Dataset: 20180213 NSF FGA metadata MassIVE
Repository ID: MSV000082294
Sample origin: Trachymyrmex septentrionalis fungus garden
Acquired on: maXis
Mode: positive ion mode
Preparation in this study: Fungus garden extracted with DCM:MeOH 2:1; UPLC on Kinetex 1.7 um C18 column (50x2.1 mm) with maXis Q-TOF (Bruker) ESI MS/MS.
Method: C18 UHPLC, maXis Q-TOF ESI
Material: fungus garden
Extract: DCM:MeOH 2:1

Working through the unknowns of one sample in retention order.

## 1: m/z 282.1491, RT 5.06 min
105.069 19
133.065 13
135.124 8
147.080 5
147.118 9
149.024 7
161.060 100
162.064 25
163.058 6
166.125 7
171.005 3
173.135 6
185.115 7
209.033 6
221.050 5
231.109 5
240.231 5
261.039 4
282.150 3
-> Ranked ion formulas (unconfirmed): C18H20NO2+ (score 0.61, explains 36%). If right, neutral C18H19NO2, [M+H]+. Under C18H20NO2+: main product ions: 161.060 C10H9O2+, 147.080 C10H11O+, 133.065 C9H9O+, 105.069 C8H9+.

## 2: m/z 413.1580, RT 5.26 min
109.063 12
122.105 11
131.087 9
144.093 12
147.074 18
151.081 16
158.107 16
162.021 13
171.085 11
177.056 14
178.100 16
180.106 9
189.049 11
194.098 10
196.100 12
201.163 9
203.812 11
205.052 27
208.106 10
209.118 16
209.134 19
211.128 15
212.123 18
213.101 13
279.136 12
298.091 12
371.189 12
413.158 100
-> Best ion formula, uncertain: C21H26NaO7+. This ion alone may not settle the call.

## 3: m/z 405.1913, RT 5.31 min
139.075 8 C8H11O2+
152.045 6
157.102 6 C12H13+
161.019 8
163.076 6 C10H11O2+
164.195 6
165.095 7
168.081 17 C12H10N+
171.081 8 C12H11O+
171.095 6
174.930 6
174.992 8
175.020 17
177.100 7 C10H13N2O+
178.100 25 C8H17ClNO+
181.084 25
193.096 7 C10H13N2O2+
194.101 22
197.081 6
201.085 6
209.119 100
210.122 22
224.072 9
251.265 6
263.108 10
275.073 6
309.056 6
331.126 25
-> Best ion formula, uncertain: C22H30ClN2O3+.
Ranked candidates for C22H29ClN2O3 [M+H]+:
COc1cc(CCCN2CCN(c3ccccc3Cl)CC2)cc(OC)c1OC 48%
none of these 52%

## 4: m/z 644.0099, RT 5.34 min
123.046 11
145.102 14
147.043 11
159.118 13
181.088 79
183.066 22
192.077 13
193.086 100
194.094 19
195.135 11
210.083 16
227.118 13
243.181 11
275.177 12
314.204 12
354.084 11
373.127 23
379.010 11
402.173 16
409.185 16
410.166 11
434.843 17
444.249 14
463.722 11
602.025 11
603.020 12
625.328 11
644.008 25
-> By mass alone: 159.118 C12H15+, 145.102 C11H13+.

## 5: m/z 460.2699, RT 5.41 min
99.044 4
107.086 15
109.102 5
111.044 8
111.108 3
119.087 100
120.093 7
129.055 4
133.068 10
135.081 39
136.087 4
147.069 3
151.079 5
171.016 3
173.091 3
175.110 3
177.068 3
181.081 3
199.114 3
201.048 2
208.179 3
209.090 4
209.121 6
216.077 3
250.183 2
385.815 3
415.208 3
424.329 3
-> Best ion formula, uncertain: C25H35N5NaO2+. A better scan would help confirm this.

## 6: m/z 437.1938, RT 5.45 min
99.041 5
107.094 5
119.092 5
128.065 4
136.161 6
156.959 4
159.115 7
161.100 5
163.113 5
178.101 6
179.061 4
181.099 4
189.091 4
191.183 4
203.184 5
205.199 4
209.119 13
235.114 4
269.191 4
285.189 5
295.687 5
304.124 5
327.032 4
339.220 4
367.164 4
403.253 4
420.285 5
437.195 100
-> The ion is C24H30NaO6+. This ion alone may not settle the call.

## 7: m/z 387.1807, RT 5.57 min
105.071 10
108.058 10
109.033 13
118.045 11
123.120 10
133.065 21 C9H9O+
135.083 8
136.027 15
141.010 11
142.095 8
147.115 7
149.136 9
150.065 8
151.080 24
161.135 9
162.073 9
163.086 14
165.091 16 C10H13O2+
167.080 10
177.089 8 C11H13O2+
178.062 12
179.075 8
184.089 8
193.087 100 C11H13O3+
194.092 47
217.126 10
343.152 11 C20H23O5+ (loss of C2H4O)
373.208 11
-> Best ion formula, uncertain: C22H27O6+.
Ranked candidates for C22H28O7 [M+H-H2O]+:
C=CCc1cc(OC)c(OC(C)C(O)c2cc(OC)c(O)c(OC)c2)c(OC)c1 20%
C=CCc1cc(OC)c(OC(C)C(O)c2cc(O)c(OC)c(OC)c2)c(OC)c1 6%
none of these 74%

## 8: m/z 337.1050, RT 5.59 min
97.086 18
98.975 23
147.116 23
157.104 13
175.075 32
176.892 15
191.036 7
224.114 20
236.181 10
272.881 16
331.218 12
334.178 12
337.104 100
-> The ion is C18H18NaO5+. This ion alone may not settle the call.

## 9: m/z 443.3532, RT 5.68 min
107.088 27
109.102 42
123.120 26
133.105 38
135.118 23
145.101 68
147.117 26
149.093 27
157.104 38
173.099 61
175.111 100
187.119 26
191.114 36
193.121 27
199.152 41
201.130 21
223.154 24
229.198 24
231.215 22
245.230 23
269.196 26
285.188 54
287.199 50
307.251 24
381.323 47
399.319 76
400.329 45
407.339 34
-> Best ion formula, uncertain: C29H47O3+. Some main peaks are unassigned, so the spectrum may be mixed.

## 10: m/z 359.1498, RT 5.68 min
105.034 22 C7H5O+
109.098 14
119.048 14 C8H7O+
122.065 12
133.069 20
140.999 10
145.088 15
149.034 10
149.060 100 C9H9O2+
150.042 12
151.111 7 C10H15O+
165.092 10 C10H13O2+
168.067 8
169.100 12 C13H13+
176.105 11
181.049 9 C9H9O4+
182.107 7
191.105 10 C12H15O2+
194.100 11
203.110 10
205.097 8
205.161 13
221.971 12
262.093 9
283.137 9
317.103 10 C17H17O6+ (loss of C3H6)
321.208 11
335.150 9
-> [M+H]+ of C20H22O6; best candidate, uncertain: Triethylene glycol dibenzoate, O=C(OCCOCCOCCOC(=O)c1ccccc1)c1ccccc1.
Ranked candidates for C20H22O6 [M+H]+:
Triethylene glycol dibenzoate, O=C(OCCOCCOCCOC(=O)c1ccccc1)c1ccccc1 60%
none of these 40%

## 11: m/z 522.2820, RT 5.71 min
95.089 9
97.071 6
98.987 21
109.102 9 C8H13+
119.087 21
155.002 6
156.010 6
171.126 6
173.023 11
175.065 7
175.114 6
177.160 6
180.097 6
197.191 6 C13H25O+
209.116 8 C12H17O3+
216.070 6
227.113 11
233.050 6
263.234 6
281.202 9
305.261 6
337.274 100 C21H37O3+
338.271 10
349.131 7
350.267 7 C21H36NO3+
383.261 7
455.197 8
463.081 6
-> Likely formula C24H44NO9P ([M+H]+, ion C24H45NO9P+).

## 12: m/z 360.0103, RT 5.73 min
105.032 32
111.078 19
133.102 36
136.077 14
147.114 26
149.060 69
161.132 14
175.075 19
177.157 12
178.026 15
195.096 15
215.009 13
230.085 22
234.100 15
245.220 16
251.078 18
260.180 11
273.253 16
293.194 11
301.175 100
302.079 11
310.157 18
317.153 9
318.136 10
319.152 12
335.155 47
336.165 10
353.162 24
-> By mass alone: 133.102 C10H13+.

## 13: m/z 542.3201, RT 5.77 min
110.111 14
133.102 14 C10H13+
146.984 100 C4H4O4P+
147.045 14 C9H7O2+
157.101 22 C12H13+
158.110 17
161.129 21
177.132 30
187.086 16
188.163 14 C10H22NO2+
189.134 14
194.098 14
201.104 24
201.170 27
209.120 23
220.107 15
240.105 14
243.145 15
244.179 22
289.191 14 C15H30O3P+
307.189 17 C18H27O4+
337.275 85
338.290 30
345.307 15
464.292 15 C26H43NO4P+ (loss of C2H6O3)
483.252 24 C25H40O7P+ (loss of C3H9N)
483.338 17
485.150 14
-> A weak lead: LPC 20:5, C28H48NO7P, [M+H]+. A better scan would help confirm this.

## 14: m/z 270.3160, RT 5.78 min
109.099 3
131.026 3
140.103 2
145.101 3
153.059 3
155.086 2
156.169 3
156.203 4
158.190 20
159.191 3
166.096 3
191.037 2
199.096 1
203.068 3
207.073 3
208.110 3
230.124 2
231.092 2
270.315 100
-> Best ion formula, uncertain: C18H40N+.

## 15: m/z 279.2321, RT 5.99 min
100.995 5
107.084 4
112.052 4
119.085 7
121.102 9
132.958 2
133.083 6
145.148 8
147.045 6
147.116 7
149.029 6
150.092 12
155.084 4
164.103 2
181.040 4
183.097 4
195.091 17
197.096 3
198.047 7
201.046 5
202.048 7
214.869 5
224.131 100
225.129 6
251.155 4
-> Best ion formula, uncertain: C18H31O2+. Some main peaks are unassigned, so the spectrum may be mixed.

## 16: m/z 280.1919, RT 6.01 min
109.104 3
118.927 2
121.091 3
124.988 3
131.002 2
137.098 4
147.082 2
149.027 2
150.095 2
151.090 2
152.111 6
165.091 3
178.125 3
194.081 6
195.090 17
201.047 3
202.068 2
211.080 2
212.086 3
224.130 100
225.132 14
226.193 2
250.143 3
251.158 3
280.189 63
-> The ion is C16H26NO3+. A better scan would help confirm this.

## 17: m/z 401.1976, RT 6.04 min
105.068 17
118.047 23
120.056 11
121.065 7 C8H9O+
121.994 6
125.013 7
133.064 35 C9H9O+
135.080 6 C9H11O+
136.079 7
150.067 6
151.072 20
151.114 9
161.063 9
165.089 20
166.097 13
167.092 6 C6H15O5+
171.132 7
192.145 6
193.087 100 C11H13O3+
194.090 33
197.085 7
208.112 27
209.080 5 C11H13O4+
222.111 7
225.074 5 C11H13O5+
299.244 7
306.094 5
359.215 6
-> Best ion formula, uncertain: C23H29O6+.
Ranked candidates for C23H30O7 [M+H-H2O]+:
C=CCc1cc(OC)c(OC(C)C(O)c2cc(OC)c(OC)c(OC)c2)c(OC)c1 30%
CC=Cc1cc(OC)c(OC(C)C(O)c2cc(OC)c(OC)c(OC)c2)c(OC)c1 16%
none of these 54%

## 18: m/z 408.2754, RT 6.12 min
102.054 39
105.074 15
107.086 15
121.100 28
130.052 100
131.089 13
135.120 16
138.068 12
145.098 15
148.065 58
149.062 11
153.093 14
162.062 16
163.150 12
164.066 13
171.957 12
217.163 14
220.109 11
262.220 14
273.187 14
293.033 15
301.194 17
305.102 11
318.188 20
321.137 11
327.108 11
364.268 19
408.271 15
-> Likely formula C23H37NO5 ([M+H]+, ion C23H38NO5+). Some main peaks are unassigned, so the spectrum may be mixed.

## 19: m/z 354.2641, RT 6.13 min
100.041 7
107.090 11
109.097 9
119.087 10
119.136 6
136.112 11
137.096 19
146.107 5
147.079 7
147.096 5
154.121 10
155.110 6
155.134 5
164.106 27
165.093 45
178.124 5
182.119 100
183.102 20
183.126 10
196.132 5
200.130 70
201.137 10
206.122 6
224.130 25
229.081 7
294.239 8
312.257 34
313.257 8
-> The ion is C20H36NO4+. A better scan would help confirm this.
